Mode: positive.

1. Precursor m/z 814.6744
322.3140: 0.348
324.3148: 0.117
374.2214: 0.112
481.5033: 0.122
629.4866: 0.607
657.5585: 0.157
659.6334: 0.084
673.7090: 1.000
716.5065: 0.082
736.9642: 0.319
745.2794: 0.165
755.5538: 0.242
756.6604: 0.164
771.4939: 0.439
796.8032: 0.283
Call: Best ion formula, uncertain: C47H92NO9+. This ion alone may not settle the call. Observed at 3684 s.

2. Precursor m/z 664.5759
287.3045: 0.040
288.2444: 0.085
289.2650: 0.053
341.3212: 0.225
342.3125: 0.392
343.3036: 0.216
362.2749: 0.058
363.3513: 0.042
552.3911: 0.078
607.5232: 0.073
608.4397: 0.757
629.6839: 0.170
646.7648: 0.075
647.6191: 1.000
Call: Best ion formula, uncertain: C41H76NO5+. The selected precursor is its M+2 isotope peak. Observed at 3686 s.

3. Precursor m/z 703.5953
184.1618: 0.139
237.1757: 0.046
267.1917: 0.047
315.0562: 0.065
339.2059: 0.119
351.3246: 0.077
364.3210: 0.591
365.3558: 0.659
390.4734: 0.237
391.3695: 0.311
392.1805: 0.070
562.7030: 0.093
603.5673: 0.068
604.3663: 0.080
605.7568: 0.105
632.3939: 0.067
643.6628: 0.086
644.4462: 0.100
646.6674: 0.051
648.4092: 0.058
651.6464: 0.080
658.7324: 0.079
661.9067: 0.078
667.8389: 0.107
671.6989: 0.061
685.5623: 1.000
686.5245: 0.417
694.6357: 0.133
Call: Best ion formula, uncertain: C43H79N2O5+. This ion alone may not settle the call. Observed at 3687 s.

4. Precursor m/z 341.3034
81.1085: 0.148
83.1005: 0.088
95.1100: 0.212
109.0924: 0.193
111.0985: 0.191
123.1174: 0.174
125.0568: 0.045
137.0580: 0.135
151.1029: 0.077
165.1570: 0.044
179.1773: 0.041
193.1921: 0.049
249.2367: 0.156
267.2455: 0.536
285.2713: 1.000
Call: Best ion formula, uncertain: C21H41O3+. Much of the strong signal is not assigned to this ion. Observed at 3687 s.

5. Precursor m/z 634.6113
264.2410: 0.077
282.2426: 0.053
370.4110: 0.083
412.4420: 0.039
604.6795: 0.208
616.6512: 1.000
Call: Ion formula C41H80NO3+; adduct and structure open. This scan alone may not settle the call. Much of the strong signal is not assigned to this ion. Observed at 3689 s.

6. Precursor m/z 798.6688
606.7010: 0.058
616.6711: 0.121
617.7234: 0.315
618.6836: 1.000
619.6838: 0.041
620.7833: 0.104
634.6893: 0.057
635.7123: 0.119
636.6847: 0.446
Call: Ion formula C47H90NO8+; adduct and structure open. The selected precursor is its M+2 isotope peak. Observed at 3689 s.

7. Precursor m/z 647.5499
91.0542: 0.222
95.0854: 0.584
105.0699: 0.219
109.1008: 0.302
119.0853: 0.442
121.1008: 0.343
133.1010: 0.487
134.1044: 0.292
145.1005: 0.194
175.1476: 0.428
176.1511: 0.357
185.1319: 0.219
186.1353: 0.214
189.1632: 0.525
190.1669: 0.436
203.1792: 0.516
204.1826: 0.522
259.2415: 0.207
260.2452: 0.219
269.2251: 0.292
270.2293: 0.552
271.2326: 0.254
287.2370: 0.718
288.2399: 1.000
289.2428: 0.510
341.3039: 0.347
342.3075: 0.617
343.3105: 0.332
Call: Low-mass fragments fit 145.1005 C11H13+, 133.1010 C10H13+, 121.1008 C9H13+, 119.0853 C9H11+, 109.1008 C8H13+, 105.0699 C8H9+, 95.0854 C7H11+, 91.0542 C7H7+. Observed at 3690 s.

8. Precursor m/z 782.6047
95.0855: 0.044 [C7H11+]
146.9814: 0.066
184.0729: 1.000 [C5H15NO4P+]
252.2680: 0.067 [C17H34N+]
264.2681: 0.354 [C18H34N+]
294.3152: 0.047 [C20H40N+]
363.2886: 0.057 [C23H39O3+]
391.3201: 0.304 [C25H43O3+]
392.2921: 0.064 [C20H43NO4P+]
599.4996: 0.042
602.5850: 0.036
Call: Best ion formula, uncertain: C45H85NO7P+. (p = 0.77). Observed at 3691 s.

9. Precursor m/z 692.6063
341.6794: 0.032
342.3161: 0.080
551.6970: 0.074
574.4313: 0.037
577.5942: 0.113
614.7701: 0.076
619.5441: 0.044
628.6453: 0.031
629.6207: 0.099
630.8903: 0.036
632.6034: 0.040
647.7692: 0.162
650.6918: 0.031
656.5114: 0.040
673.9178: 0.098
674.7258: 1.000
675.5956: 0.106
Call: Reads as inorganic or metal-containing ion. (p = 0.65). Observed at 3693 s.

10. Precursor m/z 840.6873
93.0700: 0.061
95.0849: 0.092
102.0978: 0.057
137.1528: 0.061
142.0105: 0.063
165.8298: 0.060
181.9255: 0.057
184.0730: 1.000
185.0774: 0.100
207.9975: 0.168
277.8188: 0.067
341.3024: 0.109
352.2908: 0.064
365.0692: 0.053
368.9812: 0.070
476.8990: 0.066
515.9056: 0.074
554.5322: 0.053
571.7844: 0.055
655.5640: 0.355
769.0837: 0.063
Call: Low-mass fragments fit 95.0849 C7H11+, 93.0700 C7H9+. Observed at 3693 s.

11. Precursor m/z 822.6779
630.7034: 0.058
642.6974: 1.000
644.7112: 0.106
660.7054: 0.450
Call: Ion formula C49H92NO8+; adduct and structure open. This scan alone may not settle the call. Observed at 3694 s.

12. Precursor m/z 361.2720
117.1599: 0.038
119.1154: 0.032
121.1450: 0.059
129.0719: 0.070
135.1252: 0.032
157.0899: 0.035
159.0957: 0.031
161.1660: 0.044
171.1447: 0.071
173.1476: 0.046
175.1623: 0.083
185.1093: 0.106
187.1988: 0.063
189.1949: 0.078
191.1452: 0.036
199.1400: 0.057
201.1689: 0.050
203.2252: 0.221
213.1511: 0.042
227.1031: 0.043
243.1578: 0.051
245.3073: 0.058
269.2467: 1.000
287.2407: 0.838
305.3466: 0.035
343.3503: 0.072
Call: Likely formula C23H36O3 ([M+H]+, ion C23H37O3+). Observed at 3694 s.

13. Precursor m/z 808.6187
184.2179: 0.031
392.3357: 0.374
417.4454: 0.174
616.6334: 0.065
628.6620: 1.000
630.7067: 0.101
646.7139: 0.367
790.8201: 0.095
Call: Best ion formula, uncertain: C47H87NO7P+. This scan alone may not settle the call. Much of the strong signal is not assigned to this ion. Observed at 3696 s.

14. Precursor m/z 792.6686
184.0729: 0.034
250.2525: 0.108 [C17H32N+]
252.2681: 0.040 [C17H34N+]
262.2526: 1.000 [C18H32N+]
264.2682: 0.392 [C18H34N+]
280.2629: 0.105 [C18H34NO+]
282.2787: 0.045 [C18H36NO+]
612.6069: 0.034
614.6227: 0.047 [C42H80NO+]
630.6170: 0.040 [C42H80NO2+]
Call: A weak lead: HexCer 42:2;O2, C48H91NO8, [M+H-H2O]+. (p = 0.61). Observed at 3697 s.

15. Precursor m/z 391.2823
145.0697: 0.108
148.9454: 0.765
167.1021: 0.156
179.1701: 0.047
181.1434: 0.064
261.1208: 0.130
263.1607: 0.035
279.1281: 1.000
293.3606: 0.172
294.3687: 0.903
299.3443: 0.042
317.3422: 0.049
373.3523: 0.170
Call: Best ion formula, uncertain: C24H39O4+. This scan alone may not settle the call. Much of the strong signal is not assigned to this ion. Observed at 3702 s.

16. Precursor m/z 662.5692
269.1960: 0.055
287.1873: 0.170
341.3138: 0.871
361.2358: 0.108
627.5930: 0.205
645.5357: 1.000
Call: Ion formula C41H76NO5+; adduct and structure open. This scan alone may not settle the call. Observed at 3705 s.

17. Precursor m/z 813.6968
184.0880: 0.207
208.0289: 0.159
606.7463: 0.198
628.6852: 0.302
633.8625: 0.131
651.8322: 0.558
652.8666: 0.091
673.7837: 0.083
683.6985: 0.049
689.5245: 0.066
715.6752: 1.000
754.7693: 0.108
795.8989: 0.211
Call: Best ion formula, uncertain: C48H94NO8+. The selected precursor is its M+1 isotope peak. Observed at 3706 s.

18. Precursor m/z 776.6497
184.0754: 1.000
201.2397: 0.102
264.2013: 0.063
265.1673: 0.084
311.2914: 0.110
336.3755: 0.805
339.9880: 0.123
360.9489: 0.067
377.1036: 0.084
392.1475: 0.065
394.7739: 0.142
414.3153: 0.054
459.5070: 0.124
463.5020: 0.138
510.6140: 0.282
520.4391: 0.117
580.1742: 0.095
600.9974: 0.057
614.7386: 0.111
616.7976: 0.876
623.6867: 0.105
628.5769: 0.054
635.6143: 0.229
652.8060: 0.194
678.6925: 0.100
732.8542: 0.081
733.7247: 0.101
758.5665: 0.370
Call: Probably PC O-36:0, C44H90NO7P, as [M+H]+. Observed at 3712 s.

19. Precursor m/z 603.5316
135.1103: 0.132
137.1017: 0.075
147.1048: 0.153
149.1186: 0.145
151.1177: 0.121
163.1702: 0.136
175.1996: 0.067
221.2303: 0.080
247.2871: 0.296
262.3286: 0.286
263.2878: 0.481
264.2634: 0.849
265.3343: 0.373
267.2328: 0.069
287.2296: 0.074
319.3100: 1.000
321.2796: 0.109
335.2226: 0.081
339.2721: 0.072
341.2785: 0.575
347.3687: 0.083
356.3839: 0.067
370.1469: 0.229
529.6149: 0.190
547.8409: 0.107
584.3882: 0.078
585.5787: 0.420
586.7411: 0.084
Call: Ion formula C39H71O4+; adduct and structure open. This scan alone may not settle the call. Observed at 3712 s.

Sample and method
Source: Mus musculus
MS platform: LTQ Orbitrap Velos
This injection: method: LC-MS/MS lipidomics, positive mode, C18 150 mm; material: brain cortex; treatment: mock (PBS); strain: C57BL/6J; extract: MPLEx chloroform/methanol, lipid phase; time: 6 days
Data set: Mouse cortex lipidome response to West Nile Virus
